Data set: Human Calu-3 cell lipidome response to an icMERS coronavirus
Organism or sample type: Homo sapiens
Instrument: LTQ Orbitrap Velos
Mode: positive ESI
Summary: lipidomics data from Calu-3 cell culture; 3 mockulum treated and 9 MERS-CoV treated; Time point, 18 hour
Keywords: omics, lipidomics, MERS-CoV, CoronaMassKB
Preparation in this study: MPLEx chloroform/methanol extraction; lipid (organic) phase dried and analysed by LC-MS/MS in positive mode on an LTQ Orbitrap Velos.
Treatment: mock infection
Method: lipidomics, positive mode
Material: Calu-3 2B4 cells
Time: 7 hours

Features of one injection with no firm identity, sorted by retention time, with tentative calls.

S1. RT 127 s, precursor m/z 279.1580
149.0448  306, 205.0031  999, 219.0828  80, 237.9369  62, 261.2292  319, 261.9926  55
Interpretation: Best ion formula, uncertain: C16H23O4+. A better scan would help confirm this. Some main peaks are unassigned, so the spectrum may be mixed.

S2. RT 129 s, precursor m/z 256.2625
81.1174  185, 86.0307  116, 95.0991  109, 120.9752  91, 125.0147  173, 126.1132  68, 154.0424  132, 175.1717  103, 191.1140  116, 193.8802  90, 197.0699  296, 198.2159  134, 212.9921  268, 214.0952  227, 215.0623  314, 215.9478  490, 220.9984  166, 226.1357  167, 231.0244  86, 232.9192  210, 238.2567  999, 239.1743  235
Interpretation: Best ion formula, uncertain: C16H34NO+. A better scan would help confirm this. Some main peaks are unassigned, so the spectrum may be mixed.

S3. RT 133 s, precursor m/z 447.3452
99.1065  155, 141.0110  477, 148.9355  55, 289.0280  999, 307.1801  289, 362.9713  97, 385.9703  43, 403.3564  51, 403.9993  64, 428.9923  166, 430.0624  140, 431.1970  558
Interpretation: Best ion formula, uncertain: C28H47O4+. A better scan would help confirm this. Some main peaks are unassigned, so the spectrum may be mixed.

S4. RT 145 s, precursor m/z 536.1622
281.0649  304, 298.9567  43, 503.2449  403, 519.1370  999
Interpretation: Reads as siloxane background ion. A better scan would help confirm this. (p = 0.93)

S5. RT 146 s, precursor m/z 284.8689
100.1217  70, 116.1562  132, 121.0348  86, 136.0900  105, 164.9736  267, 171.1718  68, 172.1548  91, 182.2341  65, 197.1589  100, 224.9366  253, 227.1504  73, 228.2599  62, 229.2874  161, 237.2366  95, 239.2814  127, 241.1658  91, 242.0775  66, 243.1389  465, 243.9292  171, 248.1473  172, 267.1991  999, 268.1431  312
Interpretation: Reads as inorganic or metal-containing ion. A better scan would help confirm this. (p = 0.78)

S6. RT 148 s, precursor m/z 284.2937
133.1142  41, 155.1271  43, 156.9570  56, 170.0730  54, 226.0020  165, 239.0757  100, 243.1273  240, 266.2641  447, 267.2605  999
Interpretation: Best ion formula, uncertain: C18H38NO+. A better scan would help confirm this. Some main peaks are unassigned, so the spectrum may be mixed.

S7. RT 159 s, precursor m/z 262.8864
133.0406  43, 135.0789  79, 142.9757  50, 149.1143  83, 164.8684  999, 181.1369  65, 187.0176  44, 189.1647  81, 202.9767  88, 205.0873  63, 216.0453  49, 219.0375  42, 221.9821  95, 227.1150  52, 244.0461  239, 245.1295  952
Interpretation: Reads as inorganic or metal-containing ion. A better scan would help confirm this. (p = 0.65)

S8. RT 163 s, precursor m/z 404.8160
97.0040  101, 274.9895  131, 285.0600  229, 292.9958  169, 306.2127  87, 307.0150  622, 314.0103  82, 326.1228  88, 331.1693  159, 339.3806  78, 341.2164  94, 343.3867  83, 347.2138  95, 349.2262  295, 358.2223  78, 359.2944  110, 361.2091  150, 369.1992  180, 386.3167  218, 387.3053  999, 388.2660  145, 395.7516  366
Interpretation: Reads as inorganic or metal-containing ion. A better scan would help confirm this. (p = 0.71)

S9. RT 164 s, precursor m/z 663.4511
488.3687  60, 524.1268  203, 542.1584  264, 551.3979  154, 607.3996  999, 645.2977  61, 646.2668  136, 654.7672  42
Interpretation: Composition C42H64O4P+; not identified further. A better scan would help confirm this. Some main peaks are unassigned, so the spectrum may be mixed.

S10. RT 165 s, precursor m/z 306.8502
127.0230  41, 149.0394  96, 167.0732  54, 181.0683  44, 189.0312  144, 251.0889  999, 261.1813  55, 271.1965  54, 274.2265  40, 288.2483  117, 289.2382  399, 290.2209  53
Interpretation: Reads as inorganic or metal-containing ion. A better scan would help confirm this. (p = 0.75)

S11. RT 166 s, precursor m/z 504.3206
319.1088  66 C17H20O4P+, 375.1712  999 C21H28O4P+, 431.2332  684 C25H36O4P+, 487.2963  203 C29H44O4P+
Interpretation: Best ion formula, uncertain: C29H47NO4P+. (p = 0.59).
Possible structures for C29H43O4P [M+NH4]+ (probability): CC(C)(C)c1cc2c(c(C(C)(C)C)c1)OP(=O)(O)Oc1c(cc(C(C)(C)C)cc1C(C)(C)C)C2: 0.47; none of these: 0.53

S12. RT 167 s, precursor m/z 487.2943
319.1085  195 C17H20O4P+, 375.1711  999 C21H28O4P+, 431.2332  154 C25H36O4P+
Interpretation: [M+H]+ of C29H43O4P; best candidate, uncertain: CC(C)(C)c1cc2c(c(C(C)(C)C)c1)OP(=O)(O)Oc1c(cc(C(C)(C)C)cc1C(C)(C)C)C2. Class: Organic phosphoric acids and derivatives. (p = 0.54).
Possible structures for C29H43O4P [M+H]+ (probability): CC(C)(C)c1cc2c(c(C(C)(C)C)c1)OP(=O)(O)Oc1c(cc(C(C)(C)C)cc1C(C)(C)C)C2: 0.54; CC(C)(C)c1ccc2c(C(C)(C)C)c1Cc1c(C(C)(C)C)ccc(c1C(C)(C)C)OP(=O)(O)O2: 0.04; COP1(=O)Oc2c(cc(C(C)(C)C)cc2C(C)(C)C)-c2cc(C(C)(C)C)cc(C(C)(C)C)c2O1: 0.04; CC(C)(C)c1cc2c(c(C(C)(C)C)c1)Cc1c(cc(C(C)(C)C)cc1C(C)(C)C)OP(=O)(O)O2: 0.04; none of these: 0.34

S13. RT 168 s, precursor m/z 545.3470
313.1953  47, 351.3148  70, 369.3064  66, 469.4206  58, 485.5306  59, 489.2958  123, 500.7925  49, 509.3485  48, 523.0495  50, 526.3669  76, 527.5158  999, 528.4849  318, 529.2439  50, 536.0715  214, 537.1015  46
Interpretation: Best ion formula, uncertain: C31H50N2O4P+. Another ion of the same compound would help confirm this. Some main peaks are unassigned, so the spectrum may be mixed.

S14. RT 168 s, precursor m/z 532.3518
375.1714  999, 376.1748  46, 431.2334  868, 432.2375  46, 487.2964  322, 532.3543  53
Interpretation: Neutral losses: C2H7N to 487.2964. Candidate ion formulas, none certain: C31H51NO4P+ (score 0.28, explains 83%).

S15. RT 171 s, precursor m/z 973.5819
262.9660  56, 319.0786  104, 375.1460  551, 431.2464  419 C22H41O4P2+, 487.2473  999 C31H35O5+
Interpretation: Best ion formula, uncertain: C58H87O8P2+. A better scan would help confirm this. (p = 0.82).
Possible structures for C29H43O4P [2M+H]+ (probability): CC(C)(C)c1cc2c(c(C(C)(C)C)c1)OP(=O)(O)Oc1c(cc(C(C)(C)C)cc1C(C)(C)C)C2: 0.30; none of these: 0.70

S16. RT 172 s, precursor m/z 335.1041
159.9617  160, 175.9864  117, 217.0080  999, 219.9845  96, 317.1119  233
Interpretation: Composition C16H19N2O4S+; not identified further. A better scan would help confirm this.

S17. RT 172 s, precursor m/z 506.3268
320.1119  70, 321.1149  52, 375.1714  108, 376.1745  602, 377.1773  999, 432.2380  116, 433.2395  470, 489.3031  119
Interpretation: Best ion formula, uncertain: C29H47NO4P+. The selected precursor is its M+2 isotope peak.

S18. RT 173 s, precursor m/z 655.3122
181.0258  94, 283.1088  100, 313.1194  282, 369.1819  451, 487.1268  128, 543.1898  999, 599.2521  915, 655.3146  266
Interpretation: Neutral losses: C4H8 to 599.2521. Candidate ion formulas, none certain: C40H44N2NaO5+ (score 0.20, explains 100%).

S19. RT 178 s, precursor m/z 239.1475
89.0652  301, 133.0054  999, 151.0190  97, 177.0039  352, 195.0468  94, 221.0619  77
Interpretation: Composition C10H23O6+; not identified further. A better scan would help confirm this. Some main peaks are unassigned, so the spectrum may be mixed.

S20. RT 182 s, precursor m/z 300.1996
111.0628  68, 122.8381  51, 133.0855  999 C6H13O3+, 135.9172  50, 136.0612  369, 140.1100  55, 172.1569  59, 177.1113  325, 195.1247  60, 239.1480  95 C10H23O6+, 272.0740  179, 283.1741  655 C12H27O7+, 300.1976  179 C12H30NO7+ precursor
Interpretation: C12H26O7, seen as [M+NH4]+; assigned to Hexaethylene glycol, OCCOCCOCCOCCOCCOCCO. Class: Organooxygen compounds. A better scan would help confirm this. (p = 0.90).
Possible structures for C12H26O7 [M+NH4]+ (probability): Hexaethylene glycol, OCCOCCOCCOCCOCCOCCO: 0.90; none of these: 0.10

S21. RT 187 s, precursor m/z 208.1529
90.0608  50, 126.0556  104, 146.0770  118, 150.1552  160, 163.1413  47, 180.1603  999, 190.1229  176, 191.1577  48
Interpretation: Best ion formula, uncertain: C9H22NO4+. A better scan would help confirm this.

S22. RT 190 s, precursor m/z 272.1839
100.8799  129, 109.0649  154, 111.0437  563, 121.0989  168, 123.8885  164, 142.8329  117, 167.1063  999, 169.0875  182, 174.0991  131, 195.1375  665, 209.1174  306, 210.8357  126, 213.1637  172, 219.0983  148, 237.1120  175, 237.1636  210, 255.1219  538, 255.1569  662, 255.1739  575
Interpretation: Best ion formula, uncertain: C14H26NO4+.
